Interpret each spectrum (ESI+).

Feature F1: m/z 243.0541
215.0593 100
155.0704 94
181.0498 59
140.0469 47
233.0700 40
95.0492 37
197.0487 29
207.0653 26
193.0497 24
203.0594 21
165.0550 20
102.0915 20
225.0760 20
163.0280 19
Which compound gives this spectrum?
Losses from the precursor: CO to 215.0593, CH2O2 to 197.0487. Tentative formulas, best first: C10H12ClN2O3+ (score 0.18, explains 74%). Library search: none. Eluted at 1.2 min.

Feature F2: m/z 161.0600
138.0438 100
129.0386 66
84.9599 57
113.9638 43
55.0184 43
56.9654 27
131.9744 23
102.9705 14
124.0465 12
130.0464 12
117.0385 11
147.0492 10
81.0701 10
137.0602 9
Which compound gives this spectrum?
Tentative composition C10H9O2+. This ion alone may not settle the call. Some main peaks are unassigned, so the spectrum may be mixed. Eluted at 1.5 min.

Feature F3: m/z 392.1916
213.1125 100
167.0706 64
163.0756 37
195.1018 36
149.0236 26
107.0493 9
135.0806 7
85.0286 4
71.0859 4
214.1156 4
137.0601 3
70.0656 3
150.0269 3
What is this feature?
Tentatively Dihydrosyringin, COc1cc(CCCO)cc(OC)c1OC1OC(CO)C(O)C(O)C1O or a related isomer (C17H26O9, [M+NH4]+). Likely class: Organooxygen compounds. Confidence 0.62. Eluted at 1.7 min.
Chance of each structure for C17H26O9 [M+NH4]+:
- Dihydrosyringin, COc1cc(CCCO)cc(OC)c1OC1OC(CO)C(O)C(O)C1O 62%
- not listed 38%
Peaks:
- 85.0286 = C4H5O2+
- 107.0493 = C7H7O+
- 135.0806 = C9H11O+
- 149.0236 = C8H5O3+
- 163.0756 = C10H11O2+
- 167.0706 = C9H11O3+
- 195.1018 = C11H15O3+ (C6H15NO6 lost)
- 213.1125 = C11H17O4+ (C6H13NO5 lost)

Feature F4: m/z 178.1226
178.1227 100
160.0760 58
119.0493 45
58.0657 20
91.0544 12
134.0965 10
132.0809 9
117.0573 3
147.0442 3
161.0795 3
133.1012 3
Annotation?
C11H16NO+; most likely C11H16NO as [M]+. No structure assigned. Confidence 0.76. Eluted at 1.6 min.
Chance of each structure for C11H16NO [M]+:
- (2-formylphenyl)methyl-trimethylazanium, C[N+](C)(C)Cc1ccccc1C=O 19%
- (3-formylphenyl)methyl-trimethylazanium, C[N+](C)(C)Cc1cccc(C=O)c1 5%
- trimethyl(phenacyl)azanium, C[N+](C)(C)CC(=O)c1ccccc1 3%
- not listed 73%
Peaks:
- 58.0657 = C3H8N+ (C8H8O lost)
- 91.0544 = C7H7+ (C4H9NO lost)
- 119.0493 = C8H7O+ (C3H9N lost)
- 132.0809 = C9H10N+ (C2H6O lost)
- 134.0965 = C9H12N+ (C2H4O lost)
- 178.1227 = C11H16NO+ precursor

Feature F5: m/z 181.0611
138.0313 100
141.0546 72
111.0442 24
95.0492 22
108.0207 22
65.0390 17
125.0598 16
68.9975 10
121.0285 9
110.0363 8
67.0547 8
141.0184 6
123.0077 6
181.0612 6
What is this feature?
Tentative composition C8H9N2O3+. Confidence 0.81. Eluted at 1.7 min.
Peaks:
- 65.0390 = C5H5+ (C3H4N2O3 lost)
- 67.0547 = C5H7+ (C3H2N2O3 lost)
- 68.9975 = C3HO2+ (C5H8N2O lost)
- 95.0492 = C6H7O+ (C2H2N2O2 lost)
- 108.0207 = C6H4O2+•
- 111.0442 = C6H7O2+ (C2H2N2O lost)
- 121.0285 = C7H5O2+ (CH4N2O lost)
- 125.0598 = C7H9O2+ (CN2O lost)
- 138.0313 = C7H6O3+•
- 141.0546 = C7H9O3+ (CN2 lost)
- 181.0612 = C8H9N2O3+ precursor

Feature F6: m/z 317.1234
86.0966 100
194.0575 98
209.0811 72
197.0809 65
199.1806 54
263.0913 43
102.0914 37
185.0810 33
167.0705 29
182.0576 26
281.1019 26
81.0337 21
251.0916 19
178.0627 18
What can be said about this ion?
Losses from the precursor: 2 H2O to 281.1019, 3 H2O to 263.0913, C5H8O4 to 185.0810. Small ions: 86.0966 C5H12N+, 81.0337 C5H5O+. Often a marker: 86.0966 (leucine or isoleucine immonium); isomers are possible. No formula scored well. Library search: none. Eluted at 1.7 min.

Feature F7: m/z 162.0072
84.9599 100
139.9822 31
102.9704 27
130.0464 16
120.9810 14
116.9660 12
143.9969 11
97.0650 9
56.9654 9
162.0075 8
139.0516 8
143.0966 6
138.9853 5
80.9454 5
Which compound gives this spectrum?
Likely inorganic or metal-containing ion. Confidence 0.80. Eluted at 1.2 min.

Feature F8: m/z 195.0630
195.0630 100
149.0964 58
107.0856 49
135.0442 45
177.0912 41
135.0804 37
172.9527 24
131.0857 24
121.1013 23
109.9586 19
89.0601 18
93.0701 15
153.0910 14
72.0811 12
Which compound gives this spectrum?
Tentative composition C8H12NaO4+. This scan alone may not settle the call. Eluted at 1.3 min.

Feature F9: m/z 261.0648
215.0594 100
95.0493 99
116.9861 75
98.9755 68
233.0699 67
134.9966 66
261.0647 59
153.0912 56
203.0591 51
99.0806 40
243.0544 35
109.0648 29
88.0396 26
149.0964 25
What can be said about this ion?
Reads as calcium adduct ion (CaC9H17O6+). Confidence 0.55. Eluted at 1.4 min.

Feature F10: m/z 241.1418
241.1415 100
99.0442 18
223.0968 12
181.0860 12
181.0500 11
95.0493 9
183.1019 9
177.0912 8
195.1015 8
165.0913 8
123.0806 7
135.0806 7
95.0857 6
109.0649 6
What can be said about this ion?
Small ions: 99.0442 C5H7O2+, 95.0857 C7H11+, 95.0493 C6H7O+. No formula scored well. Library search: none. Eluted at 1.6 min.

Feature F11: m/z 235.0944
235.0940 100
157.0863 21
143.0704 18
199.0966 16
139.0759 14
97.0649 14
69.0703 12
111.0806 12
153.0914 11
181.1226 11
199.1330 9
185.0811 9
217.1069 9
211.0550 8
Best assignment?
Tentative composition C11H16NaO4+. Confidence 0.59. Eluted at 1.7 min.
Peaks:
- 69.0703 = C5H9+ (C6H7NaO4 lost)
- 97.0649 = C6H9O+ (C5H7NaO3 lost)
- 111.0806 = C7H11O+ (C4H5NaO3 lost)
- 139.0759 = C8H11O2+ (C3H5NaO2 lost)
- 143.0704 = C7H11O3+ (C4H5NaO lost)
- 153.0914 = C9H13O2+ (C2H3NaO2 lost)
- 157.0863 = C8H13O3+ (C3H3NaO lost)
- 185.0811 = C9H13O4+ (C2H3Na lost)
- 199.0966 = C10H15O4+ (CHNa lost)
- 235.0940 = C11H16NaO4+ precursor

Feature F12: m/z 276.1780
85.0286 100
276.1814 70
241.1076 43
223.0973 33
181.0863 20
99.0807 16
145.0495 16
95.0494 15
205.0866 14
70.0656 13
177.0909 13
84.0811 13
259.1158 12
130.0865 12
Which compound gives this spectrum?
Small ions: 84.0811 C5H10N+, 70.0656 C4H8N+. No formula scored well. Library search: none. Eluted at 1.2 min.

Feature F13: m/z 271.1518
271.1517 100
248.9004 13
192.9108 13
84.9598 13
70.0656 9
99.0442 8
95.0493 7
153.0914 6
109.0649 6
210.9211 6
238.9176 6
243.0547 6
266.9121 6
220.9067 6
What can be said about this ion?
Small ions: 70.0656 C4H8N+. Often a marker: 70.0656 (proline immonium); isomers are possible. No formula scored well. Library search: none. Eluted at 1.2 min.

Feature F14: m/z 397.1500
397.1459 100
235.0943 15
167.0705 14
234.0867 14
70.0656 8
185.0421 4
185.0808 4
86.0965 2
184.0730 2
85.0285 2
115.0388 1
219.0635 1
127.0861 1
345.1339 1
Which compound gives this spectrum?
Small ions: 115.0388 C5H7O3+, 86.0965 C5H12N+, 85.0285 C4H5O2+, 70.0656 C4H8N+. Often a marker: 70.0656 (proline immonium); isomers are possible. No formula scored well. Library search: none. Eluted at 1.7 min.

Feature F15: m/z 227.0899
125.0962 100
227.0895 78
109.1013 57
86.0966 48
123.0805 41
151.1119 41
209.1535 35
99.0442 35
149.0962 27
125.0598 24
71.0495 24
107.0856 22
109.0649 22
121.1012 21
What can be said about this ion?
Small ions: 109.1013 C8H13+, 107.0856 C8H11+, 71.0495 C4H7O+. No formula scored well. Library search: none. Eluted at 1.5 min.

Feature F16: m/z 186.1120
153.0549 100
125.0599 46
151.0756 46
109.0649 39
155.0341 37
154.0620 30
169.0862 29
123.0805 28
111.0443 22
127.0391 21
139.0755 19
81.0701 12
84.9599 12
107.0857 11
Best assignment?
C9H16NO3+; most likely C9H12O3 as [M+NH4]+. No structure assigned. Confidence 0.75. Eluted at 1.6 min.
Chance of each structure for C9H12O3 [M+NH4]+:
- 1,2,3-trimethoxybenzene, COc1cccc(OC)c1OC 6%
- 1,2,4-Trimethoxybenzene, COc1ccc(OC)c(OC)c1 4%
- not listed 90%
Peaks:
- 81.0701 = C6H9+ (C3H7NO3 lost)
- 107.0857 = C8H11+ (CH5NO3 lost)
- 109.0649 = C7H9O+ (C2H7NO2 lost)
- 111.0443 = C6H7O2+ (C3H9NO lost)
- 125.0599 = C7H9O2+ (C2H7NO lost)
- 127.0391 = C6H7O3+ (C3H9N lost)
- 139.0755 = C8H11O2+ (CH5NO lost)
- 151.0756 = C9H11O2+ (H2O + NH3 lost)
- 154.0620 = C8H10O3+•
- 169.0862 = C9H13O3+ (NH3 lost)

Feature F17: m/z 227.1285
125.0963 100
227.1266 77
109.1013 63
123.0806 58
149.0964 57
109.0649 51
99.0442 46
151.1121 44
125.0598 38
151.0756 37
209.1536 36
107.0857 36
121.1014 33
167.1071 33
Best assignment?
Tentative composition C12H19O4+. This scan alone may not settle the call. Confidence 0.81. Eluted at 1.5 min.
Peaks:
- 99.0442 = C5H7O2+ (C7H12O2 lost)
- 107.0857 = C8H11+ (C4H8O4 lost)
- 109.0649 = C7H9O+ (C5H10O3 lost)
- 109.1013 = C8H13+ (C4H6O4 lost)
- 125.0598 = C7H9O2+ (C5H10O2 lost)
- 149.0964 = C10H13O+ (C2H6O3 lost)
- 151.0756 = C9H11O2+ (C3H8O2 lost)
- 151.1121 = C10H15O+ (C2H4O3 lost)
- 167.1071 = C10H15O2+ (C2H4O2 lost)
- 227.1266 = C12H19O4+ precursor

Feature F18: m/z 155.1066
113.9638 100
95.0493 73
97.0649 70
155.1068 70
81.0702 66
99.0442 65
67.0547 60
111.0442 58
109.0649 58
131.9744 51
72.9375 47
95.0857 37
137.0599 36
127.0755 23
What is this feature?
The ion is C9H15O2+. Possibly formed in the source. Confidence 1.00. Eluted at 1.3 min.
Peaks:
- 67.0547 = C5H7+ (C4H8O2 lost)
- 81.0702 = C6H9+ (C3H6O2 lost)
- 95.0493 = C6H7O+ (C3H8O lost)
- 95.0857 = C7H11+ (C2H4O2 lost)
- 97.0649 = C6H9O+ (C3H6O lost)
- 99.0442 = C5H7O2+ (C4H8 lost)
- 109.0649 = C7H9O+ (C2H6O lost)
- 111.0442 = C6H7O2+ (C3H8 lost)
- 127.0755 = C7H11O2+ (C2H4 lost)
- 155.1068 = C9H15O2+ precursor

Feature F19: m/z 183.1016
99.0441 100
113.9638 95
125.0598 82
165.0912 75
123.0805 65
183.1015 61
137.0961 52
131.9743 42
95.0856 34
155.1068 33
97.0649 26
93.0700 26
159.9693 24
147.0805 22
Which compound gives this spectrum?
C10H15O3+; most likely C10H14O3 as [M+H]+. No structure assigned. Confidence 0.85. Eluted at 1.2 min.
Peaks:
- 93.0700 = C7H9+ (C3H6O3 lost)
- 95.0856 = C7H11+ (C3H4O3 lost)
- 97.0649 = C6H9O+ (C4H6O2 lost)
- 99.0441 = C5H7O2+ (C5H8O lost)
- 125.0598 = C7H9O2+ (C3H6O lost)
- 137.0961 = C9H13O+ (CH2O2 lost)
- 147.0805 = C10H11O+ (2 H2O lost)
- 155.1068 = C9H15O2+ (CO lost)
- 165.0912 = C10H13O2+ (H2O lost)
- 183.1015 = C10H15O3+ precursor

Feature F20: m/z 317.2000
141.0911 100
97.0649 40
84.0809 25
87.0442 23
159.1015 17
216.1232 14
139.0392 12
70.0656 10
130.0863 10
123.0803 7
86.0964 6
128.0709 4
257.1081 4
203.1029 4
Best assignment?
Small ions: 87.0442 C4H7O2+, 86.0964 C5H12N+, 84.0809 C5H10N+, 70.0656 C4H8N+. Often a marker: 84.0809 (lysine or pipecolate immonium); isomers are possible. No formula scored well. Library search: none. Eluted at 1.2 min.

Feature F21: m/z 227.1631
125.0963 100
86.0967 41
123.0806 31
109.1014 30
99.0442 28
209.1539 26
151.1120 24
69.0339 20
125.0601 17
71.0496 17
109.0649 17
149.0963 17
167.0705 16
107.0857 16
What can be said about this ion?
Losses from the precursor: H2O to 209.1539. Small ions: 151.1120 C10H15O+, 125.0601 C7H9O2+, 109.1014 C8H13+, 109.0649 C7H9O+, 107.0857 C8H11+, 99.0442 C5H7O2+, 71.0496 C4H7O+, 69.0339 C4H5O+. No formula scored well. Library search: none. Eluted at 1.6 min.

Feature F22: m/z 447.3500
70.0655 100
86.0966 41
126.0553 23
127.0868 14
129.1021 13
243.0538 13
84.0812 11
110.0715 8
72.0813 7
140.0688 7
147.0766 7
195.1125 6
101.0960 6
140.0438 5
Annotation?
Small ions: 147.0766 C5H11N2O3+, 127.0868 C6H11N2O+, 126.0553 C6H8NO2+, 86.0966 C5H12N+, 84.0812 C5H10N+, 72.0813 C4H10N+, 70.0655 C4H8N+. Often a marker: 86.0966 (leucine or isoleucine immonium), 70.0655 (proline immonium); isomers are possible. No formula scored well. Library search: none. Eluted at 1.5 min.

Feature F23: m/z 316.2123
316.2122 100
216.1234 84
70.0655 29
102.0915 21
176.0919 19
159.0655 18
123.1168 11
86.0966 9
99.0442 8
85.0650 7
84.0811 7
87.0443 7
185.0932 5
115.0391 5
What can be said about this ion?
Tentatively COC(=O)CCC(=O)OCCN1C(C)(C)CC(O)CC1(C)C (C16H29NO5, [M+H]+). Confidence 0.53. Eluted at 1.5 min.
Chance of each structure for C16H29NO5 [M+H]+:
- COC(=O)CCC(=O)OCCN1C(C)(C)CC(O)CC1(C)C 53%
- C=C(CC(=O)OC)OOCCN1C(C)(C)CC(O)CC1(C)C 4%
- not listed 43%
Peaks:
- 70.0655 = C4H8N+
- 84.0811 = C5H10N+
- 85.0650 = C5H9O+
- 86.0966 = C5H12N+
- 87.0443 = C4H7O2+
- 99.0442 = C5H7O2+
- 102.0915 = C5H12NO+
- 115.0391 = C5H7O3+
- 123.1168 = C9H15+ (C7H15NO5 lost)
- 159.0655 = C7H11O4+ (C9H19NO lost)
- 176.0919 = C7H14NO4+ (C9H16O lost)
- 216.1234 = C10H18NO4+ (C6H12O lost)
- 316.2122 = C16H30NO5+ precursor

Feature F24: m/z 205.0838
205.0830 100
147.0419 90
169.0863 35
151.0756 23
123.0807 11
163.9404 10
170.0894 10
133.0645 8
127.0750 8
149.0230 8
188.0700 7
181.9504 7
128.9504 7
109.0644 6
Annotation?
C10H14NaO3+; most likely C10H14O3 as [M+Na]+. No structure assigned. Confidence 0.75. Eluted at 1.3 min.
Peaks:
- 109.0644 = C7H9O+ (C3H5NaO2 lost)
- 127.0750 = C7H11O2+ (C3H3NaO lost)
- 133.0645 = C9H9O+ (CH5NaO2 lost)
- 147.0419 = C7H8NaO2+ (C3H6O lost)
- 151.0756 = C9H11O2+ (CH3NaO lost)
- 169.0863 = C9H13O3+ (CHNa lost)
- 205.0830 = C10H14NaO3+ precursor

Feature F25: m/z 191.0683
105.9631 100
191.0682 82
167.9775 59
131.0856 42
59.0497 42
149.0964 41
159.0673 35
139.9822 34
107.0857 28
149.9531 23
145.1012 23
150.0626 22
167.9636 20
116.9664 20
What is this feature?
Tentative composition C9H12NaO3+. This scan alone may not settle the call. Some main peaks are unassigned, so the spectrum may be mixed. Eluted at 1.6 min.

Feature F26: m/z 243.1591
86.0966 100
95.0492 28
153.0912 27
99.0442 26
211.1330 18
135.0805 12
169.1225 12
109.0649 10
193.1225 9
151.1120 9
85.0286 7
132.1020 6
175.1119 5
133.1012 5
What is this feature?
Losses from the precursor: CH4O to 211.1330. Small ions: 151.1120 C10H15O+, 86.0966 C5H12N+, 85.0286 C4H5O2+. Often a marker: 86.0966 (leucine or isoleucine immonium); isomers are possible. No formula scored well. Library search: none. Eluted at 1.7 min.

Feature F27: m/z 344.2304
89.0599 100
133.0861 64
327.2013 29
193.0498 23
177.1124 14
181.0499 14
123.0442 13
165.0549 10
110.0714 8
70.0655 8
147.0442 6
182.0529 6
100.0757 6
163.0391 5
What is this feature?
[M+NH4]+ of C14H30O8, probably heptaethylene glycol, OCCOCCOCCOCCOCCOCCOCCO. Confidence 0.80. Eluted at 1.7 min.
Chance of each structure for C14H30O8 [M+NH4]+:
- heptaethylene glycol, OCCOCCOCCOCCOCCOCCOCCO 80%
- not listed 20%
Peaks:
- 89.0599 = C4H9O2+
- 123.0442 = C7H7O2+
- 147.0442 = C9H7O2+ (C5H27NO6 lost)
- 165.0549 = C9H9O3+ (C5H25NO5 lost)
- 177.1124 = C8H17O4+ (C6H17NO4 lost)
- 327.2013 = C14H31O8+ (NH3 lost)

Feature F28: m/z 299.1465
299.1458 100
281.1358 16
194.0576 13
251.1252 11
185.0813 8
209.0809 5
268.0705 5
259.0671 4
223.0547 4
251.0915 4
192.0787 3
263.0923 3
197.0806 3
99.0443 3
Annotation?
Losses from the precursor: H2O to 281.1358. Small ions: 99.0443 C5H7O2+. No formula scored well. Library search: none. Eluted at 1.6 min.

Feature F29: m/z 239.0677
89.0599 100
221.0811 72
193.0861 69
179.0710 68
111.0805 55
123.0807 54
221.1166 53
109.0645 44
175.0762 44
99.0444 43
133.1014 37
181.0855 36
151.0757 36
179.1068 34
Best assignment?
Small ions: 99.0444 C5H7O2+, 89.0599 C4H9O2+. Often a marker: 89.0599 (polyethylene glycol unit); isomers are possible. No formula scored well. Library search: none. Eluted at 1.4 min.

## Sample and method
Species: Homo sapiens
Mass spectrometer: Q Exactive
Sample: clinical group: healthy; extract: ethanol-water (9:1); method: C18 positive ESI, Q Exactive; material: oral cavity
Study: Amerindians UrbanizationGradient
